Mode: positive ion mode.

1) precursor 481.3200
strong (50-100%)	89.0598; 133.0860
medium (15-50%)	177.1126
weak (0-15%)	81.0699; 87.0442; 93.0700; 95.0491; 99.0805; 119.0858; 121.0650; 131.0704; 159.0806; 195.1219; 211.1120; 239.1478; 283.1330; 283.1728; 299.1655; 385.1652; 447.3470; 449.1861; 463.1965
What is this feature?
Small ions: 133.0860 C6H13O3+, 99.0805 C6H11O+, 89.0598 C4H9O2+, 87.0442 C4H7O2+, 81.0699 C6H9+. Elutes at 6.2 min.

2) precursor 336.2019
strong (50-100%)	285.0099; 301.1438; 304.1187; 304.1526; 318.1730; 319.1542
medium (15-50%)	81.0702 [C6H9+]; 87.0442 [C4H7O2+]; 95.0857 [C7H11+]; 101.0598 [C5H9O2+]; 107.0857 [C8H11+]; 109.1013 [C8H13+]; 119.0704 [C5H11O3+]; 119.0857 [C9H11+]; 133.1012 [C10H13+]; 145.1013 [C11H13+]; 155.0706 [C8H11O3+]; 258.1144; 273.1484; 276.1252; 290.1431; 318.1370
Annotation?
Best ion formula, uncertain: C15H30NO7+. Another ion of the same compound would help confirm this. (p = 0.81). Elutes at 6.2 min.

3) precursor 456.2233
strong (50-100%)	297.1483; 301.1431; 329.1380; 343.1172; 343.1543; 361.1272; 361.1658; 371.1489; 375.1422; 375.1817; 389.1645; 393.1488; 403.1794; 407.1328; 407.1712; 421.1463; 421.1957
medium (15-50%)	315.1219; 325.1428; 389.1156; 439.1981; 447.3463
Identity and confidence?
The ion is C22H34NO9+. This scan alone may not settle the call. Elutes at 6.3 min.

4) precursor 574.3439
strong (50-100%)	187.0966 [C9H15O4+]
medium (15-50%)	89.0599 [C4H9O2+]; 99.0441 [C5H7O2+]; 117.0546 [C5H9O3+]; 133.0857 [C6H13O3+]; 155.0709 [C8H11O3+]; 159.0653 [C7H11O4+]; 187.1329 [C10H19O3+]
weak (0-15%)	81.0701 [C6H9+]; 87.0442 [C4H7O2+]; 95.0491 [C6H7O+]; 109.0649 [C7H9O+]; 111.0441 [C6H7O2+]; 119.0859 [C9H11+]; 121.0649 [C8H9O+]; 135.0800 [C9H11O+]; 159.0782; 163.0754 [C10H11O2+]; 167.0708 [C9H11O3+]; 173.0811 [C8H13O4+]; 173.0958 [C12H13O+]; 447.3470
Annotation?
Best ion formula, uncertain: C25H52NO13+. (p = 0.54). Elutes at 6.3 min.

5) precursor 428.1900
strong (50-100%)	89.0598 [C4H9O2+]; 333.1331 [C18H21O6+ (C2H9NO3 lost)]; 347.1487 [C19H23O6+ (CH7NO3 lost)]; 361.1275 [C19H21O7+ (CH9NO2 lost)]; 379.1391 [C19H23O8+ (CH7NO lost)]; 393.1533
medium (15-50%)	85.0285 [C4H5O2+]; 133.0861 [C6H13O3+]; 273.1122; 287.1274 [C17H19O4+]; 291.1228 [C16H19O5+]; 315.1224 [C18H19O5+]; 319.1171 [C17H19O6+]; 329.1381 [C19H21O5+ (CH9NO4 lost)]; 347.1858; 351.1451 [C18H23O7+ (C2H7NO2 lost)]; 361.1656; 365.1594 [C19H25O7+ (CH5NO2 lost)]; 375.1425; 375.1809; 393.1929; 411.1626
Best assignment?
Ion C20H30NO9+, likely [M+NH4]+ of C20H26O9; structure open. (p = 0.96). Elutes at 6.3 min.

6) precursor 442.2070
strong (50-100%)	329.1382 [C19H21O5+]; 347.1491 [C19H23O6+ (C2H9NO3 lost)]; 361.1648 [C20H25O6+ (CH7NO3 lost)]; 375.1445 [C20H23O7+ (CH9NO2 lost)]; 393.1554 [C20H25O8+ (CH7NO lost)]; 407.1718
medium (15-50%)	241.1225 [C16H17O2+]; 269.1170; 283.1323 [C18H19O3+]; 287.1279; 301.1434 [C18H21O4+]; 311.1273 [C19H19O4+]; 315.1226 [C18H19O5+]; 315.1594 [C19H23O4+]; 319.1539 [C18H23O5+]; 333.1336 [C18H21O6+]; 343.1537 [C20H23O5+ (CH9NO4 lost)]; 357.1326 [C20H21O6+ (CH11NO3 lost)]; 361.1276 [C19H21O7+ (C2H11NO2 lost)]; 379.1786; 389.1576; 425.1837
Which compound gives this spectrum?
Ion C21H32NO9+, likely [M+NH4]+ of C21H28O9; structure open. (p = 0.98). Elutes at 6.3 min.

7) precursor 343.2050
strong (50-100%)	343.2054 [C17H31N2O3S+ precursor]
medium (15-50%)	105.0482 [C3H9N2S+]
weak (0-15%)	81.0700 [C6H9+]; 83.0492 [C5H7O+]; 88.0217 [C3H6NS+]; 97.0648 [C6H9O+]; 101.0598 [C5H9O2+]; 125.0597 [C7H9O2+]; 130.0321 [C5H8NOS+]; 142.0321 [C6H8NOS+]; 153.1388 [C9H17N2+]; 157.0860 [C8H13O3+]; 159.0476 [C7H11O2S+]; 159.0809 [C11H11O+]; 177.0910 [C11H13O2+]; 184.0426 [C8H10NO2S+]; 187.1265 [C9H19N2S+]; 202.0531 [C8H12NO3S+]; 205.0856; 247.1332; 261.1273 [C11H21N2O3S+ (C6H10 lost)]; 308.1572
Annotation?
Best ion formula, uncertain: C17H31N2O3S+. (p = 0.64). Elutes at 6.3 min.

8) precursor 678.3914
strong (50-100%)	117.0547 [C5H9O3+]
medium (15-50%)	87.0442 [C4H7O2+]; 99.0441 [C5H7O2+]; 131.0704 [C6H11O3+]
weak (0-15%)	86.0966; 89.0598 [C4H9O2+]; 133.0860 [C6H13O3+]; 161.0813 [C7H13O4+]; 175.0968 [C8H15O4+]; 202.0832; 678.3823
What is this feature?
[M+NH4]+ of C29H56O16; a weak lead is COC(=O)CCOCCOCCOCCOCCOCCOCCOCCOCCOCCOCCOCCOCC(=O)OC or something close to it. Likely class: Carboxylic acids and derivatives. (p = 0.50). Elutes at 6.3 min.
Chance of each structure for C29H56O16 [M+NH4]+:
COC(=O)CCOCCOCCOCCOCCOCCOCCOCCOCCOCCOCCOCCOCC(=O)OC: 0.37
COC(=O)CCOCCOCCOCCOCCOCCOCCOCCOCCOCCOCCOCCOCCC(=O)O: 0.25
CC(=O)OCCOCCOCCOCCOCCOCCOCCOCCOCCOCCOCCOCCOCCC(=O)O: 0.07
COC(=O)COCCOCCOCCOCCOCCOCCOCCOCCOCCOCCOCCOCCOC(C)=O: 0.04
something else: 0.27

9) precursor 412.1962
strong (50-100%)	331.1538 [C19H23O5+ (CH7NO3 lost)]; 377.1593 [C20H25O7+ (H2O + NH3 lost)]; 395.1708 [C20H27O8+ (NH3 lost)]
medium (15-50%)	155.1066 [C9H15O2+]; 201.1124 [C10H17O4+]; 219.1016 [C13H15O3+]; 229.1223 [C15H17O2+]; 243.1373 [C16H19O2+]; 257.1177; 271.1330 [C17H19O3+]; 285.1487 [C18H21O3+]; 289.1435 [C17H21O4+]; 299.1276 [C18H19O4+]; 303.1593 [C18H23O4+]; 313.1428 [C19H21O4+ (CH9NO4 lost)]; 317.1385 [C18H21O5+ (C2H9NO3 lost)]; 335.1490 [C18H23O6+ (C2H7NO2 lost)]; 345.1335 [C19H21O6+ (CH9NO2 lost)]; 349.1648 [C19H25O6+ (CH5NO2 lost)]; 359.1486 [C20H23O6+ (2 H2O + NH3 lost)]; 359.1863; 363.1443 [C19H23O7+ (CH7NO lost)]
Best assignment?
Ion C20H30NO8+, likely [M+NH4]+ of C20H26O8; structure open. This scan alone may not settle the call. (p = 0.90). Elutes at 6.3 min.
Chance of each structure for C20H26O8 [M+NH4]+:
C=C1CC2OC(=O)C(C)C2C(CC(=O)O)(C(=O)OC)C1CCC(C)=CC(=O)O: 0.25
Penicichrysogene A, C=C1CC2OC(=O)C(C)C2C(CC(=O)O)(C(=O)O)C1CCC(C)=CC(=O)OC: 0.08
CC=C1C(=O)OC2(C)CC3OC(=O)C(COC)C34OC12CCC(C)(O)CC4=O: 0.06
C=C(C)C1CC(O)=C2C(=O)OC(C)(CC(=O)OC)CC3OC(=O)C(C2C1)C3O: 0.04
something else: 0.57

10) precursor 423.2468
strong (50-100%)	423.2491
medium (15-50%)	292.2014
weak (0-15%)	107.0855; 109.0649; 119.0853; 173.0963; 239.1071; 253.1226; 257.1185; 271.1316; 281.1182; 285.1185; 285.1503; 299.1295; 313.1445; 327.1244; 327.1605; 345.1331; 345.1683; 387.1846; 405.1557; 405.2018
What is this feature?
The ion is C20H36N2NaO6+. Another ion of the same compound would help confirm this. Elutes at 6.3 min.

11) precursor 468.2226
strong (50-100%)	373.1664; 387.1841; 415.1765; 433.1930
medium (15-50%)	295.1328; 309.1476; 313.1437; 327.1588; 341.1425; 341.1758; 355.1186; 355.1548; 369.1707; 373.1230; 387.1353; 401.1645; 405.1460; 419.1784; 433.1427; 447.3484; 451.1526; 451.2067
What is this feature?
Ion C23H34NO9+, likely [M+NH4]+ of C23H30O9; structure open. Elutes at 6.3 min.

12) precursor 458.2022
strong (50-100%)	303.1220; 345.1329 [C19H21O6+]; 363.1433 [C19H23O7+ (C2H9NO3 lost)]; 377.1591 [C20H25O7+ (CH7NO3 lost)]; 391.1341; 395.1706 [C20H27O8+ (CH5NO2 lost)]; 409.1464; 423.1590
medium (15-50%)	257.1173; 271.1323; 285.1121; 299.1275 [C18H19O4+]; 313.1436 [C19H21O4+]; 317.1380 [C18H21O5+]; 327.1590 [C20H23O4+]; 331.1175 [C18H19O6+]; 331.1538 [C19H23O5+]; 373.1687; 381.1520; 391.1765; 405.1467; 447.3481
What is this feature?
Ion C21H32NO10+, likely [M+NH4]+ of C21H28O10; structure open. (p = 0.94). Elutes at 6.4 min.

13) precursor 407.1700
strong (50-100%)	315.1315; 375.1517; 407.1694 [C21H27O8+ precursor]
medium (15-50%)	109.0647 [C7H9O+]; 119.0856 [C9H11+]; 145.1011 [C11H13+]; 171.1170 [C13H15+]; 241.1214; 255.1372 [C17H19O2+]; 269.1171 [C17H17O3+]; 283.1329 [C18H19O3+]; 297.1482 [C19H21O3+]; 301.1428 [C18H21O4+]; 329.1382 [C19H21O5+ (C2H6O3 lost)]; 343.1267; 343.1560; 347.1498 [C19H23O6+ (C2H4O2 lost)]; 357.1338 [C20H21O6+ (CH6O2 lost)]; 361.1640 [C20H25O6+ (CH2O2 lost)]; 371.1456; 389.1560; 389.2058
What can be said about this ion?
Ion C21H27O8+, likely [M+H]+ of C21H26O8; structure open. (p = 0.74). Elutes at 6.4 min.

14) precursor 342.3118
strong (50-100%)	128.1070 [C7H14NO+]; 342.3117 [C19H40N3O2+ precursor]
weak (0-15%)	100.0757; 198.1852 [C12H24NO+]; 279.1588; 289.1429; 293.1381; 307.1534; 324.1628; 324.3011; 325.1642; 325.2851
Which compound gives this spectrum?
Best ion formula, uncertain: C19H40N3O2+. (p = 0.53). Elutes at 6.4 min.

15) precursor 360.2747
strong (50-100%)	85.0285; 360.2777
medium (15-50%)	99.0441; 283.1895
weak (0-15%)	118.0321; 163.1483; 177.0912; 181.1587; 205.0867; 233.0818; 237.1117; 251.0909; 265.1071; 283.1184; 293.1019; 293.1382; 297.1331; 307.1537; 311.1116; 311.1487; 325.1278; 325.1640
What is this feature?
Candidate ion formulas, none certain: C19H38NO5+ (score 0.10, explains 34%). Small ions: 99.0441 C5H7O2+, 85.0285 C4H5O2+. Elutes at 6.4 min.

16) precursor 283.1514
strong (50-100%)	283.1517 [C13H24NaO5+ precursor]
medium (15-50%)	123.0805 [C8H11O+]
weak (0-15%)	107.0856 [C8H11+]; 119.0856 [C9H11+]; 131.0856 [C10H11+]; 133.1012 [C10H13+]; 135.0805 [C9H11O+]; 145.1011 [C11H13+]; 149.0963 [C10H13O+]; 163.0752 [C10H11O2+]; 163.1117 [C11H15O+]; 177.0913 [C11H13O2+]; 187.1122 [C13H15O+ (H9NaO4 lost)]; 191.0706; 191.1065 [C12H15O2+ (CH9NaO3 lost)]; 205.0861; 205.1225 [C13H17O2+ (H7NaO3 lost)]; 219.1374; 223.0957; 223.1309 [C11H20NaO3+ (C2H4O2 lost)]; 233.1169; 265.1430
Annotation?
Ion C13H24NaO5+, likely [M+Na]+ of C13H24O5; structure open. Another ion of the same compound would help confirm this. (p = 0.79). Elutes at 6.4 min.

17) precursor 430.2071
strong (50-100%)	257.1170; 303.1222 [C17H19O5+]; 317.1381 [C18H21O5+]; 335.1483 [C18H23O6+ (C2H9NO3 lost)]; 349.1645 [C19H25O6+ (CH7NO3 lost)]; 363.1441 [C19H23O7+ (CH9NO2 lost)]; 367.1790; 377.1576; 381.1562; 395.1718
medium (15-50%)	229.1223 [C15H17O2+]; 233.1174 [C14H17O3+]; 261.1126; 275.1275; 285.1119 [C17H17O4+]; 289.1430 [C17H21O4+]; 321.1336 [C17H21O6+]; 331.1537 [C19H23O5+ (CH9NO4 lost)]; 345.1329 [C19H21O6+ (CH11NO3 lost)]; 349.1273; 353.1598 [C18H25O7+ (C2H7NO2 lost)]; 413.1866
Identity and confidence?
Ion C20H32NO9+, likely [M+NH4]+ of C20H28O9; structure open. (p = 0.97). Elutes at 6.4 min.

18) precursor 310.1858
strong (50-100%)	115.0754 [C6H11O2+]; 117.0546 [C5H9O3+]
medium (15-50%)	161.0810 [C7H13O4+]
weak (0-15%)	120.0808; 127.0753; 261.1334
Which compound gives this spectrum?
Ion C13H28NO7+, likely [M+NH4]+ of C13H24O7; structure open. (p = 0.81). Elutes at 6.4 min.

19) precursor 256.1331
strong (50-100%)	121.0648 [C8H9O+]
medium (15-50%)	138.0914 [C8H12NO+]
weak (0-15%)	91.0543 [C7H7+]; 93.0699; 196.1330; 238.1432; 256.1339 [C16H18NO2+ precursor]
Identity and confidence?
[M+H]+ of C16H17NO2; best candidate, uncertain: N-[2-(4-hydroxyphenyl)ethyl]-2-phenylacetamide, O=C(Cc1ccccc1)NCCc1ccc(O)cc1. (p = 0.67). Elutes at 6.4 min.
Chance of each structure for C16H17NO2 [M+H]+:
N-[2-(4-hydroxyphenyl)ethyl]-2-phenylacetamide, O=C(Cc1ccccc1)NCCc1ccc(O)cc1: 0.67
something else: 0.33

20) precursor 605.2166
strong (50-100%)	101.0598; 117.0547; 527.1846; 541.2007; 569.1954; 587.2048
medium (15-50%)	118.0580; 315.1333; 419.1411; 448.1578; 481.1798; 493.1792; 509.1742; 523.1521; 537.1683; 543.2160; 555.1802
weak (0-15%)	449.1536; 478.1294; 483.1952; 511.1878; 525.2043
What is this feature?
Candidate ion formulas, none certain: C23H38N2NaO15+ (score 0.14, explains 96%). Precursor loses 2 H2O to 569.1954, CH2O2 + H2O to 541.2007. Small ions: 117.0547 C5H9O3+, 101.0598 C5H9O2+. Elutes at 6.5 min.

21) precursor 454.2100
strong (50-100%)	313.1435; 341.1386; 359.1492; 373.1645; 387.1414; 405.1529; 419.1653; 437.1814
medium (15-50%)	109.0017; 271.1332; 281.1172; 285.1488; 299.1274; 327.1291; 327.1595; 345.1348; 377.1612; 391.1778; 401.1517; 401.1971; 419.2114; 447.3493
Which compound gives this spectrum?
Not annotated. Elutes at 6.5 min.

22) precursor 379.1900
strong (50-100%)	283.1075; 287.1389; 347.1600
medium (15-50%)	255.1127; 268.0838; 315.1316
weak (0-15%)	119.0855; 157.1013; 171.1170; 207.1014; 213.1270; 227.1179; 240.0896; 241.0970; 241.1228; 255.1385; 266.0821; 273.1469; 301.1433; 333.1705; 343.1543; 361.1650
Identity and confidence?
Precursor loses C6H6 to 301.1433. Small ions: 171.1170 C13H15+, 157.1013 C12H13+, 119.0855 C9H11+. Elutes at 6.5 min.

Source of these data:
Source given for the study: environmental samples
Instrument: Q Exactive
Extract: solid-phase extraction (PPL)
Setting: coral reef, Moorea
Material: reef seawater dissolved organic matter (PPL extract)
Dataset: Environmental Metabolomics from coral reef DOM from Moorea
